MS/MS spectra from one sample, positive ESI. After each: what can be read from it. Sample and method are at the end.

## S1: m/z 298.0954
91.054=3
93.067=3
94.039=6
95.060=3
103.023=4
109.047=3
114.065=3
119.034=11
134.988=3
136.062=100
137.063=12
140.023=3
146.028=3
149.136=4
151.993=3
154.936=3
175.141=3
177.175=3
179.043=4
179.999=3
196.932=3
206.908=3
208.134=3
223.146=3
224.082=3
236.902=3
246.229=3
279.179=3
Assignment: C11H16N5O3S+; most likely C11H15N5O3S as [M+H]+. No structure assigned. Class: 5'-deoxyribonucleosides. Eluted at 1.0 min.
Candidates for C11H15N5O3S [M+H]+, with the chance of each: 0.38 5'-methylthioadenosine, CSCC1OC(n2cnc3c(N)ncnc32)C(O)C1O; 0.09 CSC1C(O)C(CO)OC1n1cnc2c(N)ncnc21; 0.53 other
Annotated peaks: 136.062: C5H6N5+; 119.034: C5H3N4+; 94.039: C4H4N3+

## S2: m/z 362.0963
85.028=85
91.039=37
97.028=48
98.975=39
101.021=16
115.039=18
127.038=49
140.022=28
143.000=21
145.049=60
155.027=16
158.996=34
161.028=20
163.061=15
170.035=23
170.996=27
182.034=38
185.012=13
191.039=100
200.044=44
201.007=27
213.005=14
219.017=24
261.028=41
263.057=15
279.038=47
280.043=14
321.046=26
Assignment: Precursor loses C6H10O5 to 200.044, C6H12O6 to 182.034. Eluted at 0.6 min.

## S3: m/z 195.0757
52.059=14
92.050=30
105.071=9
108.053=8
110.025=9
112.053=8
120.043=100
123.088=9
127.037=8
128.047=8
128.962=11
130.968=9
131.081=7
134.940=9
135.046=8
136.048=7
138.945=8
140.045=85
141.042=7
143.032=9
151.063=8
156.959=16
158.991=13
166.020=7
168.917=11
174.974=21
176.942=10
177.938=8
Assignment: Tentatively 4-Aminohippuric acid, Nc1ccc(C(=O)NCC(=O)O)cc1 (C9H10N2O3, [M+H]+). Some main peaks are unassigned, so the spectrum may be mixed. Eluted at 0.8 min.

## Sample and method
Organism: Homo sapiens
Acquired on: maXis
Study design: Human breast milk was extracted with different solvents (methanol and ethanol at 50% and 80%) to compare extraction efficiency. Samples were analysed by C18 reversed-phase UHPLC-MS/MS in positive mode.
This injection: material: breast milk; extract: 80% methanol; method: C18 RP-UHPLC, positive mode, maXis Impact
Study: Breast Milk metabolomics - Solvent Screen - take 2
